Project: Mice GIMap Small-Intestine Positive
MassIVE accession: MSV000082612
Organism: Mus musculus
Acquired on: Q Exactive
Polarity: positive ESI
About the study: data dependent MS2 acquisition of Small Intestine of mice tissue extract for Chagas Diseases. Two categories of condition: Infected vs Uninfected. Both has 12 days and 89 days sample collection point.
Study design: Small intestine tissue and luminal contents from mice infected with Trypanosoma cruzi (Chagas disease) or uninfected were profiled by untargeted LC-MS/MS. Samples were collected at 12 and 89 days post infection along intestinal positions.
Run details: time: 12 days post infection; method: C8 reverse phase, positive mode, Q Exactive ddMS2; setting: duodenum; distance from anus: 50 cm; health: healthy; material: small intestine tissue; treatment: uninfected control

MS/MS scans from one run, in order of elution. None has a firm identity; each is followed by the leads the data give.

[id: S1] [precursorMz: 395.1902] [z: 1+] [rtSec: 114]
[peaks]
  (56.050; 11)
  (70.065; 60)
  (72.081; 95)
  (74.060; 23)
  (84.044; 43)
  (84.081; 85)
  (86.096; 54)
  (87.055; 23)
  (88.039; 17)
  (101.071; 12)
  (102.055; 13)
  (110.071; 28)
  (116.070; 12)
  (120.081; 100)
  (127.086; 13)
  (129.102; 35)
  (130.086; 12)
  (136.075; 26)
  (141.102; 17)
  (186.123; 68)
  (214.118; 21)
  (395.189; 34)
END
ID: Ion C18H27N4O6+, likely [M+H]+ of C18H26N4O6; structure open. A better scan would help confirm this. (p = 0.77).
Peak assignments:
  395.189 precursor
  214.118 C9H16N3O3+
  186.123 C8H16N3O2+
  141.102 C7H13N2O+
  136.075 C8H10NO+
  130.086 C6H12NO2+
  129.102 C6H13N2O+
  127.086 C6H11N2O+
  120.081 C8H10N+
  116.070 C5H10NO2+
  110.071 C5H8N3+
  102.055 C4H8NO2+
  101.071 C4H9N2O+
  88.039 C3H6NO2+
  87.055 C3H7N2O+
  86.096 C5H12N+
  84.081 C5H10N+
  84.044 C4H6NO+
  74.060 C3H8NO+
  72.081 C4H10N+
  70.065 C4H8N+
  56.050 C3H6N+
Possible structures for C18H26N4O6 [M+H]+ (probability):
  CC(C)C(N)C(=O)NCC(=O)NCC(=O)NC(Cc1ccc(O)cc1)C(=O)O (in silico): 0.16
  none of these: 0.84

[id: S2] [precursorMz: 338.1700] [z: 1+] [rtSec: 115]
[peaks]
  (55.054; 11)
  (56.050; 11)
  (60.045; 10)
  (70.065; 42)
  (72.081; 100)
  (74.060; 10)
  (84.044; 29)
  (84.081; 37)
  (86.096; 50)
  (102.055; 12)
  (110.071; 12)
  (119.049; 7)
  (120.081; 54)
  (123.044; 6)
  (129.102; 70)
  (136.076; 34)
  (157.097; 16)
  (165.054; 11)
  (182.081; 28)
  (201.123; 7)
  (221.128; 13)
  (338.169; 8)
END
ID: [M+H]+ of C16H23N3O5; a weak lead is Val-Gly-Tyr, CC(C)C(N)C(=O)NCC(=O)NC(Cc1ccc(O)cc1)C(=O)O or something close to it. (p = 0.52).
Peak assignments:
  338.169 precursor
  221.128 C12H17N2O2+
  201.123 C9H17N2O3+
  182.081 C9H12NO3+
  165.054 C9H9O3+
  157.097 C7H13N2O2+
  136.076 C8H10NO+
  129.102 C6H13N2O+
  123.044 C7H7O2+
  120.081 C8H10N+
  119.049 C8H7O+
  110.071 C5H8N3+
  102.055 C4H8NO2+
  86.096 C5H12N+
  84.081 C5H10N+
  84.044 C4H6NO+
  74.060 C3H8NO+
  72.081 C4H10N+
  70.065 C4H8N+
  60.045 C2H6NO+
  56.050 C3H6N+
  55.054 C4H7+
Possible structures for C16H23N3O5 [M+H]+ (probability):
  Val-Gly-Tyr, CC(C)C(N)C(=O)NCC(=O)NC(Cc1ccc(O)cc1)C(=O)O: 0.34
  Gly-Val-Tyr, CC(C)C(NC(=O)CN)C(=O)NC(Cc1ccc(O)cc1)C(=O)O: 0.08
  none of these: 0.58

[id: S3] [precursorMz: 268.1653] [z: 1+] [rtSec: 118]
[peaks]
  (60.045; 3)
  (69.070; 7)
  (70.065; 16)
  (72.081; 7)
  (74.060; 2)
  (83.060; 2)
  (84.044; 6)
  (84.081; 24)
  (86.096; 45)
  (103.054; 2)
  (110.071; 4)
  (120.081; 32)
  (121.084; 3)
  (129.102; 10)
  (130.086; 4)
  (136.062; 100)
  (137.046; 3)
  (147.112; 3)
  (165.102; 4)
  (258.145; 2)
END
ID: Low-mass fragments fit 129.102 C6H13N2O+, 120.081 C8H10N+, 86.096 C5H12N+, 84.081 C5H10N+, 84.044 C4H6NO+, 72.081 C4H10N+, 70.065 C4H8N+, 69.070 C5H9+. No confident formula. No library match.

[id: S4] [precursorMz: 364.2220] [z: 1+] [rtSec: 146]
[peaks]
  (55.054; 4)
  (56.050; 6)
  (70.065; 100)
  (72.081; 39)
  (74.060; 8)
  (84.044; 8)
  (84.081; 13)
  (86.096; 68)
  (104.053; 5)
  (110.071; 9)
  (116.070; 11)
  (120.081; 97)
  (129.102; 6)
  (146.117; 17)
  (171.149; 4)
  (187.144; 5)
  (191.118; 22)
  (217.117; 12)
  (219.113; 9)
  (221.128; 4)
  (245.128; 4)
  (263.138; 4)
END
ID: Ion C19H30N3O4+, likely [M+H]+ of C19H29N3O4; structure open. A better scan would help confirm this. (p = 0.92).
Peak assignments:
  263.138 C14H19N2O3+
  245.128 C14H17N2O2+
  221.128 C12H17N2O2+
  219.113 C12H15N2O2+
  191.118 C11H15N2O+
  187.144 C9H19N2O2+
  171.149 C9H19N2O+
  146.117 C7H16NO2+
  129.102 C6H13N2O+
  120.081 C8H10N+
  116.070 C5H10NO2+
  110.071 C5H8N3+
  86.096 C5H12N+
  84.081 C5H10N+
  84.044 C4H6NO+
  74.060 C3H8NO+
  72.081 C4H10N+
  70.065 C4H8N+
  56.050 C3H6N+

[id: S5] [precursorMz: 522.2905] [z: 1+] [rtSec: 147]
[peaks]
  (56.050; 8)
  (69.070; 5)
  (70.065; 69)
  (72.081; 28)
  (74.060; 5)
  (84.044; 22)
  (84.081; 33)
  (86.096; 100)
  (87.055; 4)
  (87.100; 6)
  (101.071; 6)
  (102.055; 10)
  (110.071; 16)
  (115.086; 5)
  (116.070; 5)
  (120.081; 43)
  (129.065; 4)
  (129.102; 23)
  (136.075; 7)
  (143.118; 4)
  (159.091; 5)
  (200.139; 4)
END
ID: Tentative composition C25H40N5O7+. (p = 0.72).
Peak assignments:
  200.139 C9H18N3O2+
  159.091 C10H11N2+
  143.118 C7H15N2O+
  136.075 C8H10NO+
  129.102 C6H13N2O+
  129.065 C5H9N2O2+
  120.081 C8H10N+
  116.070 C5H10NO2+
  115.086 C5H11N2O+
  110.071 C5H8N3+
  102.055 C4H8NO2+
  101.071 C4H9N2O+
  87.055 C3H7N2O+
  86.096 C5H12N+
  84.081 C5H10N+
  84.044 C4H6NO+
  74.060 C3H8NO+
  72.081 C4H10N+
  70.065 C4H8N+
  69.070 C5H9+
  56.050 C3H6N+

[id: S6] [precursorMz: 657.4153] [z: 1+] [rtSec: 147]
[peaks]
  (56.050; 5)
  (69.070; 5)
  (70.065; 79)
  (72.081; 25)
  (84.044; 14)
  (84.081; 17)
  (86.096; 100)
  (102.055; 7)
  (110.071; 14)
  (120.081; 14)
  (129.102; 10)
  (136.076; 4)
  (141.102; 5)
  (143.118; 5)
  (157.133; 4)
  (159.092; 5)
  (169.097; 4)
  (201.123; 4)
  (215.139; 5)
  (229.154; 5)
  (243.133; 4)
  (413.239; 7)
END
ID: Low-mass fragments fit 159.092 C10H11N2+, 143.118 C7H15N2O+, 141.102 C7H13N2O+, 129.102 C6H13N2O+, 120.081 C8H10N+, 110.071 C5H8N3+, 102.055 C4H8NO2+, 86.096 C5H12N+, 84.081 C5H10N+, 84.044 C4H6NO+, 72.081 C4H10N+, 70.065 C4H8N+, 56.050 C3H6N+. Ranked ion formulas (unconfirmed): C30H61N2O13+ (95% of fragment height). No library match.

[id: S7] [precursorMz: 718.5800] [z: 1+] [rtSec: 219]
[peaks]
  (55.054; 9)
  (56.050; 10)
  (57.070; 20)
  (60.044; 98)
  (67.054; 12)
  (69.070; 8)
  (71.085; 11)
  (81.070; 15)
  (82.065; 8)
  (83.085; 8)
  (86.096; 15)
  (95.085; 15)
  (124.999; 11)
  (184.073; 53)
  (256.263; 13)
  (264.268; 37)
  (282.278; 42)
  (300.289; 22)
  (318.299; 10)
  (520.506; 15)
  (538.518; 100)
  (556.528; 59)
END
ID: Mass differences fit C6H10O5 to 556.528, C6H12O6 to 538.518. Ranked ion formulas (unconfirmed): C40H80NO9+ (97% of fragment height). The first would be C40H79NO9 as [M+H]+. If C40H80NO9+: fragment formulas: 556.528 C34H70NO4+, 538.518 C34H68NO3+, 520.506 C34H66NO2+, 318.299 C18H40NO3+, 300.289 C18H38NO2+, 282.278 C18H36NO+, 264.268 C18H34N+, 256.263 C16H34NO+, 95.085 C7H11+, 86.096 C5H12N+, 83.085 C6H11+, 82.065 C5H8N+, 81.070 C6H9+, 71.085 C5H11+, 69.070 C5H9+, 67.054 C5H7+, 60.044 C2H6NO+, 57.070 C4H9+, 56.050 C3H6N+, 55.054 C4H7+. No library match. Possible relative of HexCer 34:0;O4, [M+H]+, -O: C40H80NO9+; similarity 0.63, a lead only.

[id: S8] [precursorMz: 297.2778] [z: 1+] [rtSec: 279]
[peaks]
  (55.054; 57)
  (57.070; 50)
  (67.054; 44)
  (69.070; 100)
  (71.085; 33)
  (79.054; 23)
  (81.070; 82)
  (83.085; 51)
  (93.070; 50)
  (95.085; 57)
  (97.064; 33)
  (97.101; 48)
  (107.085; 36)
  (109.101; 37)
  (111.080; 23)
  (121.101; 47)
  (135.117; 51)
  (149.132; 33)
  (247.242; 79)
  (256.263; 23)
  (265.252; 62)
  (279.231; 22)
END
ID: A weak lead: FA 18:1 methyl ester, C19H36O2, [M+H]+. (p = 0.65).
Peak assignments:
  265.252 C18H33O+ (loss of CH4O)
  247.242 C18H31+ (loss of CH6O2)
  149.132 C11H17+
  135.117 C10H15+
  121.101 C9H13+
  111.080 C7H11O+
  109.101 C8H13+
  107.085 C8H11+
  97.101 C7H13+
  97.064 C6H9O+
  95.085 C7H11+
  93.070 C7H9+
  83.085 C6H11+
  81.070 C6H9+
  79.054 C6H7+
  71.085 C5H11+
  69.070 C5H9+
  67.054 C5H7+
  57.070 C4H9+
  55.054 C4H7+

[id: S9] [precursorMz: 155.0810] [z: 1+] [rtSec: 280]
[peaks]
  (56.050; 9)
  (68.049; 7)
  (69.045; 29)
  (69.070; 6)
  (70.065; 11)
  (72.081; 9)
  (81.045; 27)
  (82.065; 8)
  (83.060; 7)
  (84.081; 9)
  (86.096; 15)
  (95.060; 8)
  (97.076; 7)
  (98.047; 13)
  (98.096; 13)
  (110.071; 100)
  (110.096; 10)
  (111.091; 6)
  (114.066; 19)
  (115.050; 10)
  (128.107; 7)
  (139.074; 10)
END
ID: Tentative composition C7H11N2O2+. Much of the strong signal is not assigned to this ion.

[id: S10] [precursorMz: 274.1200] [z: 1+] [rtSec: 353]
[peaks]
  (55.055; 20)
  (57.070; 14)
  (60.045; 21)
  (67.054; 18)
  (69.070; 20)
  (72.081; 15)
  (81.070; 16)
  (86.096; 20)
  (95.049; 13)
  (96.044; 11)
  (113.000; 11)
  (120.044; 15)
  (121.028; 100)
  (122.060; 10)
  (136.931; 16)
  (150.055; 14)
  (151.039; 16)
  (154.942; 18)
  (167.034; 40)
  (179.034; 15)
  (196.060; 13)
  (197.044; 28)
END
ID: Low-mass fragments fit 122.060 C7H8NO+, 96.044 C5H6NO+, 95.049 C6H7O+, 86.096 C5H12N+, 81.070 C6H9+, 72.081 C4H10N+, 69.070 C5H9+, 67.054 C5H7+, 60.045 C2H6NO+, 57.070 C4H9+, 55.055 C4H7+. Ranked ion formulas (unconfirmed): C12H21NO4P+ (85% of fragment height). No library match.

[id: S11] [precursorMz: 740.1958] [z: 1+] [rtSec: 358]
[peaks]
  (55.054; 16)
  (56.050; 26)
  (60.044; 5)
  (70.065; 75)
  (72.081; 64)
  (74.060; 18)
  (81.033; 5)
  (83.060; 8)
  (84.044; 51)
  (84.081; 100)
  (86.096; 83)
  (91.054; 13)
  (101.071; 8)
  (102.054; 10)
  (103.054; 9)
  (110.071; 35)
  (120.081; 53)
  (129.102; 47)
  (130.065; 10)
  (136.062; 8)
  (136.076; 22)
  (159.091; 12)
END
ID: Low-mass fragments fit 159.091 C10H11N2+, 136.076 C8H10NO+, 130.065 C9H8N+, 129.102 C6H13N2O+, 120.081 C8H10N+, 110.071 C5H8N3+, 103.054 C8H7+, 102.054 C4H8NO2+, 101.071 C4H9N2O+, 91.054 C7H7+, 86.096 C5H12N+, 84.081 C5H10N+, 84.044 C4H6NO+, 83.060 C4H7N2+, 74.060 C3H8NO+, 72.081 C4H10N+, 70.065 C4H8N+, 56.050 C3H6N+, 55.054 C4H7+. No confident formula. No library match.

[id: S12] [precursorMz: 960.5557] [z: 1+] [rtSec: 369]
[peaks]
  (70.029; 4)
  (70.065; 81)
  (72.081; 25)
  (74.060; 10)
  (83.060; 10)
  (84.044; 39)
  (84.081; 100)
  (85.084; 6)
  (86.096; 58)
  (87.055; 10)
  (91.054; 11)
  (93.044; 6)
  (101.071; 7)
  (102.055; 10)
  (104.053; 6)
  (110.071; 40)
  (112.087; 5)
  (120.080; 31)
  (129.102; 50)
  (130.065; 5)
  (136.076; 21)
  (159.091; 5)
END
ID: Low-mass fragments fit 136.076 C8H10NO+, 129.102 C6H13N2O+, 120.080 C8H10N+, 112.087 C5H10N3+, 110.071 C5H8N3+, 102.055 C4H8NO2+, 101.071 C4H9N2O+, 93.044 C5H5N2+, 91.054 C7H7+, 87.055 C3H7N2O+, 86.096 C5H12N+, 84.081 C5H10N+, 84.044 C4H6NO+, 83.060 C4H7N2+, 74.060 C3H8NO+, 72.081 C4H10N+, 70.065 C4H8N+. No confident formula. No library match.

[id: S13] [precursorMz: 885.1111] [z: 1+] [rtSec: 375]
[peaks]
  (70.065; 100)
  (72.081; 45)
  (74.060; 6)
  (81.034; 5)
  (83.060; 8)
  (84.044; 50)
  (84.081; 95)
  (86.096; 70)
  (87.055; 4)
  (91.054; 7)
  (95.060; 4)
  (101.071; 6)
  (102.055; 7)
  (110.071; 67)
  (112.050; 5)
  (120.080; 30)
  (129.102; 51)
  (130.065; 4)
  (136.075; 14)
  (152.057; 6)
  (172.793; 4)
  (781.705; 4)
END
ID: Low-mass fragments fit 136.075 C8H10NO+, 129.102 C6H13N2O+, 120.080 C8H10N+, 110.071 C5H8N3+, 102.055 C4H8NO2+, 101.071 C4H9N2O+, 91.054 C7H7+, 86.096 C5H12N+, 84.081 C5H10N+, 84.044 C4H6NO+, 83.060 C4H7N2+, 74.060 C3H8NO+, 72.081 C4H10N+, 70.065 C4H8N+. No confident formula. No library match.

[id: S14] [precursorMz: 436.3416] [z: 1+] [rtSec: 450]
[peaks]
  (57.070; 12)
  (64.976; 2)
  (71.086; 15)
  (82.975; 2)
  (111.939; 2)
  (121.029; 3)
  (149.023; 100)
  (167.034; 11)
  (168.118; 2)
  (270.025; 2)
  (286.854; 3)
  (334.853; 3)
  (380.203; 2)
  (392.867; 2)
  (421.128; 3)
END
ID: Ion C26H46NO4+, likely [M+NH4]+ of C26H42O4; structure open. (p = 0.91).
Peak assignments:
  167.034 C8H7O4+
  149.023 C8H5O3+
  71.086 C5H11+
  57.070 C4H9+
Possible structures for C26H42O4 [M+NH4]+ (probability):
  Dinonyl phthalate, CCCCCCCCCOC(=O)c1ccccc1C(=O)OCCCCCCCCC: 0.11
  Octyl decyl phthalate, CCCCCCCCCCOC(=O)c1ccccc1C(=O)OCCCCCCCC: 0.05
  1-O-heptyl 2-O-undecyl benzene-1,2-dicarboxylate, CCCCCCCCCCCOC(=O)c1ccccc1C(=O)OCCCCCCC: 0.04
  bis(2-ethylheptyl) benzene-1,2-dicarboxylate, CCCCCC(CC)COC(=O)c1ccccc1C(=O)OCC(CC)CCCCC: 0.03
  none of these: 0.77
